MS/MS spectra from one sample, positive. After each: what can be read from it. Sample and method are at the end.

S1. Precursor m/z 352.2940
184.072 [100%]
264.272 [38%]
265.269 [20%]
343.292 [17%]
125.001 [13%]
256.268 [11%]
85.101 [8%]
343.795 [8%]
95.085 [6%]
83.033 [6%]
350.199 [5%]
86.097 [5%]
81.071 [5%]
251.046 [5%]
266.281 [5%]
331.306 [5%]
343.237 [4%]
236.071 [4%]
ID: Small ions: 95.085 C7H11+, 86.097 C5H12N+, 85.101 C6H13+. It comes off at 9.7 min.

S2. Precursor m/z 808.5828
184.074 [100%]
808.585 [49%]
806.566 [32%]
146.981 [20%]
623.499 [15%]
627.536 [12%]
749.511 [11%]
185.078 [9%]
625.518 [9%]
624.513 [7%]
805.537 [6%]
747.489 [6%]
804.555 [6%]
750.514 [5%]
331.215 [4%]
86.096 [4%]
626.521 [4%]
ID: Best ion formula, uncertain: C44H84NNaO8P+. Likely class: Glycerophospholipids. Estimated probability 0.64. It comes off at 10.0 min.
Peaks:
  86.096 C5H12N+
  627.536 C41H71O4+
  749.511 C41H75NaO8P+ loss of C3H9N
  808.585 C44H84NNaO8P+ precursor

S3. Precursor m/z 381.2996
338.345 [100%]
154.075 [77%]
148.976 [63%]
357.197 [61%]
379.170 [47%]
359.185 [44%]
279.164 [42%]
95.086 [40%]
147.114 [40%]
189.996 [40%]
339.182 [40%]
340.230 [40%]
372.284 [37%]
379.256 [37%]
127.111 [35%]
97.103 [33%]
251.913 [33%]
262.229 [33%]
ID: Small ions: 127.111 C8H15O+, 95.086 C7H11+. It comes off at 10.4 min.

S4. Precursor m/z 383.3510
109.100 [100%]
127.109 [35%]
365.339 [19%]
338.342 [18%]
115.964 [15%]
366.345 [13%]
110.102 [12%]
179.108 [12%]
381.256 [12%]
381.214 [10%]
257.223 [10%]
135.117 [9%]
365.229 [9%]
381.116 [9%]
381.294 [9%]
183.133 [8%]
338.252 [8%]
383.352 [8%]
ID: Best ion formula, uncertain: C24H47O3+. This scan alone may not settle the call. It comes off at 10.4 min.

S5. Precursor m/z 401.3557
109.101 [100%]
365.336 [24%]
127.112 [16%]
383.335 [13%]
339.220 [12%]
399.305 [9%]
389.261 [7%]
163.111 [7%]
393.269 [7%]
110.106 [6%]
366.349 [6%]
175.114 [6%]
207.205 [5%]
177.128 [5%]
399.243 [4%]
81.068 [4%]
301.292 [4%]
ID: Small ions: 163.111 C11H15O+, 127.112 C8H15O+, 109.101 C8H13+. It comes off at 10.4 min.

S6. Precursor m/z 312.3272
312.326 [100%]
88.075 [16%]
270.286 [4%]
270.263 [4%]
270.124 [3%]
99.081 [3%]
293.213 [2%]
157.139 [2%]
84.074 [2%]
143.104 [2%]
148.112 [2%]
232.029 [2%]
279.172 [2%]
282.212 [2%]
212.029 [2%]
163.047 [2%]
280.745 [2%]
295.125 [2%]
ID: Composition C20H42NO+; not identified further. This scan alone may not settle the call. It comes off at 10.8 min.

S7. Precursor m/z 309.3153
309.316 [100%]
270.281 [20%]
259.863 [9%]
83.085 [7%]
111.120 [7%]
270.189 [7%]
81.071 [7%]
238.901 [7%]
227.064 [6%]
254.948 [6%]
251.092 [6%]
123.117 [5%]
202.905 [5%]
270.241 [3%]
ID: Best ion formula, uncertain: C21H41O+. Another ion of the same compound would help confirm this. It comes off at 10.9 min.

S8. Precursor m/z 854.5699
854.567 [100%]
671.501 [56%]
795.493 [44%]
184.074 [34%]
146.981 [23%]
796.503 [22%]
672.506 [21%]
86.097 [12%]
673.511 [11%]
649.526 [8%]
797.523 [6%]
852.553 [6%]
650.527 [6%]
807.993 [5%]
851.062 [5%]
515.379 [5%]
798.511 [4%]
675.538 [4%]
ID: Likely formula C48H82NO8P ([M+Na]+, ion C48H82NNaO8P+). Likely class: Glycerophospholipids. Estimated probability 0.70. It comes off at 11.0 min.
Peaks:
  86.097 C5H12N+
  146.981 C2H5NaO4P+
  795.493 C45H73NaO8P+ loss of C3H9N
  796.503 C45H74NaO8P+•
  854.567 C48H82NNaO8P+ precursor

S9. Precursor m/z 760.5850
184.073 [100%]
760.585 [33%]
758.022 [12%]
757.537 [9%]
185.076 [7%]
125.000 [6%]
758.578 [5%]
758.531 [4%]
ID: Tentatively the lipid PC 34:1 (C42H82NO8P, [M+H]+). This scan alone may not settle the call. Estimated probability 0.69. It comes off at 11.4 min.
Peaks:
  125.000 C2H6O4P+
  184.073 C5H15NO4P+
  760.585 C42H83NO8P+ precursor

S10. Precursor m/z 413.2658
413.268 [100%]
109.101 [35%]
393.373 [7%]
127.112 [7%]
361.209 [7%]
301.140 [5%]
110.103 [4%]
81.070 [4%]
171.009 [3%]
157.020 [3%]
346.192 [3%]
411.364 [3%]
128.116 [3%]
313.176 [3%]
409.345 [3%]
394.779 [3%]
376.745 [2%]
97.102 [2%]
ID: Best ion formula, uncertain: C24H38NaO4+. This scan alone may not settle the call. Estimated probability 0.83. It comes off at 11.4 min.
Peaks:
  81.070 C6H9+
  109.101 C8H13+
  127.112 C8H15O+
  301.140 C16H22NaO4+
  413.268 C24H38NaO4+ precursor

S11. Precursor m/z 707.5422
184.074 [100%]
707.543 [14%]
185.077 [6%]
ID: Lipid PC 30:0 (C38H76NO8P, [M+H]+); chains and positions are not fixed. What was isolated is the M+1 isotope of that ion. Estimated probability 0.93. It comes off at 11.6 min.

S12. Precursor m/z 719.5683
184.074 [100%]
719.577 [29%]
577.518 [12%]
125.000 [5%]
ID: Likely formula C39H79N2O7P ([M+H]+, ion C39H80N2O7P+). Estimated probability 0.88. It comes off at 12.9 min.
Peaks:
  125.000 C2H6O4P+
  184.074 C5H15NO4P+
  577.518 C37H69O4+
  719.577 C39H80N2O7P+ precursor

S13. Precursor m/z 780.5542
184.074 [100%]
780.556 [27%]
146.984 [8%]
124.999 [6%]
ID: Composition C44H79NO8P+; not identified further. This scan alone may not settle the call. It comes off at 13.5 min.

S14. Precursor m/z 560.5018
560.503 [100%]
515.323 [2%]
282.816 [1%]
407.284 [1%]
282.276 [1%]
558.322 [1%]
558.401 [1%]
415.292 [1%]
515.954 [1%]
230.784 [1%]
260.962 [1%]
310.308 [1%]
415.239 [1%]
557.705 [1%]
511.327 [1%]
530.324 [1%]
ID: Composition C34H67NNaO3+; not identified further. Another ion of the same compound would help confirm this. It comes off at 13.6 min.

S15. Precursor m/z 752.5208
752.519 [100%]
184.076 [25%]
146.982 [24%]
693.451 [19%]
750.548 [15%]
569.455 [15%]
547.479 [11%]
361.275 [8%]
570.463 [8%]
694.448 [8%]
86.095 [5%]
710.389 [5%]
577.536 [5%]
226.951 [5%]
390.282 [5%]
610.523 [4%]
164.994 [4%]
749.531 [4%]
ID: Best ion formula, uncertain: C40H76NNaO8P+. Likely class: Glycerophospholipids. Estimated probability 0.59. It comes off at 14.6 min.
Peaks:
  146.982 C2H5NaO4P+
  184.076 C12H10NO+
  361.275 C26H35N+•
  752.519 C40H76NNaO8P+ precursor

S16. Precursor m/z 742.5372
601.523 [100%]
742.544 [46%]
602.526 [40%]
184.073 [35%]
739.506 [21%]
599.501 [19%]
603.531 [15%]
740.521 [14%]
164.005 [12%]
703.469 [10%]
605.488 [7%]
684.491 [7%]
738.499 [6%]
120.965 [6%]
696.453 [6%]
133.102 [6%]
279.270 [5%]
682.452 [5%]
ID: Best ion formula, uncertain: C41H77NO8P+. It comes off at 14.6 min.

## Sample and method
Sample origin: Mus musculus
MS platform: maXis
Study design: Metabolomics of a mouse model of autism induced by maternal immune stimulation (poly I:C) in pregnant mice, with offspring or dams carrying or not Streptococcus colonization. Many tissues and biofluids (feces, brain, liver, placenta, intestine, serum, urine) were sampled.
Sample: material: fetal intestine; treatment: poly I:C, Streptococcus
Data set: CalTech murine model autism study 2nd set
